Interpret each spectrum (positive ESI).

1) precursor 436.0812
pk 153.0351 10; pk 168.0779 9; pk 178.0713 100; pk 193.0816 8 = C6H13N2O5+; pk 206.0736 12; pk 208.1491 9; pk 224.0772 50; pk 225.0846 11; pk 226.0902 12 = C7H16NO7+; pk 244.1243 8; pk 307.9904 9 = C7H7N3O9P+; pk 308.8471 8; pk 347.8690 8; pk 379.9307 11
-> Tentatively CC(Nc1nc2c(ncn2C2OC(COP(=O)(O)O)C(O)C2O)c(=O)[nH]1)C(=O)O or a related isomer (C13H18N5O10P, [M+H]+). A better scan would help confirm this. Elutes at 15.4 min.
Possible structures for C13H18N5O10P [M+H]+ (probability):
27% CC(Nc1nc2c(ncn2C2OC(COP(=O)(O)O)C(O)C2O)c(=O)[nH]1)C(=O)O
3% CC(=O)C(O)Nc1nc2c(ncn2C2OC(COP(=O)(O)O)C(O)C2O)c(=O)[nH]1
3% CC(Nc1nc2c(ncn2C2OC(COP(=O)(O)O)C(O)C2O)c(=O)[nH]1)OC=O
67% none of these

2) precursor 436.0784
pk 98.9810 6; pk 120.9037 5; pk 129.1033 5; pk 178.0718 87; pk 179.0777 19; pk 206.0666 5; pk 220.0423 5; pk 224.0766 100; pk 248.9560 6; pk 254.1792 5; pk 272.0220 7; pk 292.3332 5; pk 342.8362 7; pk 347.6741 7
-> Unassigned. Elutes at 15.8 min.

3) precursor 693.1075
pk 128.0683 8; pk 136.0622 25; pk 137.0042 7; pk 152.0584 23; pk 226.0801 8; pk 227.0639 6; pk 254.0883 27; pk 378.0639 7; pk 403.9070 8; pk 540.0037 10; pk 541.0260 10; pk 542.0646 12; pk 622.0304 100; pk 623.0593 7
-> No annotation. Elutes at 16.8 min.

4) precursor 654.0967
pk 97.0299 12 = C5H5O2+; pk 110.0669 4; pk 120.0446 22; pk 136.0608 100; pk 152.0554 12; pk 153.0999 7; pk 189.0826 5; pk 199.0779 5; pk 214.0728 5; pk 273.1379 4; pk 330.0617 10; pk 348.0770 14; pk 604.8112 5; pk 611.6121 6
-> C19H26N7O15P2+; most likely C19H25N7O15P2 as [M+H]+. No structure assigned. Elutes at 18.4 min.
Possible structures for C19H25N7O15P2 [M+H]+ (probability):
22% Nc1ncnc2c1ncn2C1OC(CO)C(OP(=O)(O)OCC2OC(n3ccc(=O)[nH]c3=O)C(O)C2OP(=O)(O)O)C1O
7% Nc1ncnc2c1ncn2C1OC(COP(=O)(O)OP(=O)(O)OCC2OC(n3ccc(=O)[nH]c3=O)C(O)C2O)C(O)C1O
5% Nc1ncnc2c1ncn2C1OC(COP(=O)(OCC2OC(n3ccc(=O)[nH]c3=O)C(O)C2O)OP(=O)(O)O)C(O)C1O
3% Nc1ncnc2c1ncn2C1OC(COP(=O)(O)O)C(OP(=O)(O)OCC2OC(n3ccc(=O)[nH]c3=O)C(O)C2O)C1O
3% Nc1ncnc2c1ncn2C1OC(COP(=O)(O)OC2C(CO)OC(n3ccc(=O)[nH]c3=O)C2OP(=O)(O)O)C(O)C1O
60% none of these

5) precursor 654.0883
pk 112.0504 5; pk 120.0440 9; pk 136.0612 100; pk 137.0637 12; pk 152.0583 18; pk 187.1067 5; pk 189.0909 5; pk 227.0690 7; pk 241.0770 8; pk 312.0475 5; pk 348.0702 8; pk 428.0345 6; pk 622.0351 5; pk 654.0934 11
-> Tentative composition C19H26N7O15P2+. A better scan would help confirm this. Elutes at 18.4 min.
Possible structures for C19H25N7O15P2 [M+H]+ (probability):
14% Nc1ncnc2c1ncn2C1OC(CO)C(OP(=O)(O)OCC2OC(n3ccc(=O)[nH]c3=O)C(O)C2OP(=O)(O)O)C1O
4% Nc1ncnc2c1ncn2C1OC(COP(=O)(O)OP(=O)(O)OCC2OC(n3ccc(=O)[nH]c3=O)C(O)C2O)C(O)C1O
3% Nc1ncnc2c1ncn2C1OC(COP(=O)(OCC2OC(n3ccc(=O)[nH]c3=O)C(O)C2O)OP(=O)(O)O)C(O)C1O
79% none of these

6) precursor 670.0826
pk 97.0300 9 = C5H5O2+; pk 112.0508 12; pk 135.0296 5; pk 136.0605 4; pk 152.0566 100; pk 153.0605 4; pk 176.9926 10; pk 185.0604 5; pk 420.0790 4; pk 622.0289 20 = C17H18N7O15P2+ (C2H8O lost); pk 623.0220 4
-> Tentative composition C19H26N7O16P2+. A better scan would help confirm this. Elutes at 18.4 min.
Possible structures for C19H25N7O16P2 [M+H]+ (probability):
23% Nc1nc2c(ncn2C2OC(CO)C(OP(=O)(O)OCC3OC(n4ccc(=O)[nH]c4=O)C(O)C3OP(=O)(O)O)C2O)c(=O)[nH]1
5% Nc1nc2c(ncn2C2OC(COP(=O)(O)OP(=O)(O)OCC3OC(n4ccc(=O)[nH]c4=O)C(O)C3O)C(O)C2O)c(=O)[nH]1
4% Nc1nc2c(ncn2C2OC(COP(=O)(O)O)C(OP(=O)(O)OCC3OC(n4ccc(=O)[nH]c4=O)C(O)C3O)C2O)c(=O)[nH]1
3% Nc1nc2c(ncn2C2OC(COP(=O)(OCC3OC(n4ccc(=O)[nH]c4=O)C(O)C3O)OP(=O)(O)O)C(O)C2O)c(=O)[nH]1
3% Nc1nc2c(ncn2C2OC(COP(=O)(O)O)C(O)C2OP(=O)(O)OCC2OC(n3ccc(=O)[nH]c3=O)C(O)C2O)c(=O)[nH]1
62% none of these

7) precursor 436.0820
pk 97.0288 4 = C5H5O2+; pk 101.0448 5; pk 110.0232 5 = C5H4NO2+; pk 110.0754 5; pk 162.0565 5 = C9H8NO2+; pk 170.0676 6; pk 178.0724 87; pk 179.0765 14; pk 216.1253 6; pk 224.0762 100; pk 225.0789 5; pk 350.1577 6; pk 390.1664 5; pk 433.2683 7
-> Tentatively CC(Nc1nc2c(ncn2C2OC(COP(=O)(O)O)C(O)C2O)c(=O)[nH]1)C(=O)O or a related isomer (C13H18N5O10P, [M+H]+). A better scan would help confirm this. Elutes at 18.4 min.
Possible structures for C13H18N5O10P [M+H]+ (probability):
27% CC(Nc1nc2c(ncn2C2OC(COP(=O)(O)O)C(O)C2O)c(=O)[nH]1)C(=O)O
6% CC(Nc1nc2c(ncn2C2OC(COP(=O)(O)O)C(O)C2O)c(=O)[nH]1)OC=O
5% CC(O)C(=O)Nc1nc2c(ncn2C2OC(COP(=O)(O)O)C(O)C2O)c(=O)[nH]1
62% none of these

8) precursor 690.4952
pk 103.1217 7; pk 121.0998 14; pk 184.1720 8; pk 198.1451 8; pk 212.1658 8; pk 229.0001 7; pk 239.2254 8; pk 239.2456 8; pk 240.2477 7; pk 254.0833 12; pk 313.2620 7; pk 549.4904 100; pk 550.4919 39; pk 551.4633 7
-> Small ions: 103.1217 C5H15N2+. Elutes at 18.9 min.

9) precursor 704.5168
pk 124.1284 12; pk 184.0696 13; pk 188.0695 9; pk 239.2395 21 = C16H31O+; pk 252.0349 11; pk 269.1313 9; pk 289.2151 10 = C19H29O2+; pk 561.4928 21 = C36H65O4+; pk 562.4892 18; pk 563.5015 100 = C36H67O4+; pk 564.5049 49; pk 565.4828 18 = C35H65O5+; pk 565.5162 12; pk 567.5036 12 = C35H67O5+
-> Tentative composition C38H75NO8P+. Elutes at 19.1 min.

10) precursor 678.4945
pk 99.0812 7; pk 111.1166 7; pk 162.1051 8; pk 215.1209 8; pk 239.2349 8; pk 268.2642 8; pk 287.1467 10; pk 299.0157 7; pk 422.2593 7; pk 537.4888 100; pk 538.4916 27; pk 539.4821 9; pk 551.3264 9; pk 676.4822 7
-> Small ions: 111.1166 C8H15+. Elutes at 19.4 min.

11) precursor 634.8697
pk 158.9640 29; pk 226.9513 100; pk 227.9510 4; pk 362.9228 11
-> Likely inorganic or metal-containing ion. Elutes at 20.3 min.

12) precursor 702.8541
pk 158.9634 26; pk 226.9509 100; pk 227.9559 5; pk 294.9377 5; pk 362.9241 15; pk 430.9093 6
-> Reads as salt cluster ion (C7H14O21P2Na9+). Elutes at 20.3 min.

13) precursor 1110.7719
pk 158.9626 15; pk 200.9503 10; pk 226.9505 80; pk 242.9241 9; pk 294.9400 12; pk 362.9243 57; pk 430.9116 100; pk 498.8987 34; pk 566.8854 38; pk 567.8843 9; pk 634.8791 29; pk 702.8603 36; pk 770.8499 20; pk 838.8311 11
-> Reads as salt cluster ion (C15H19O32Na14K2+). Elutes at 20.4 min.

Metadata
Organism listed for the study: Colostethus panamansis
Instrument: maXis
Run details: setting: ventral skin; medium: R2A broth; extract: ethyl acetate
Project: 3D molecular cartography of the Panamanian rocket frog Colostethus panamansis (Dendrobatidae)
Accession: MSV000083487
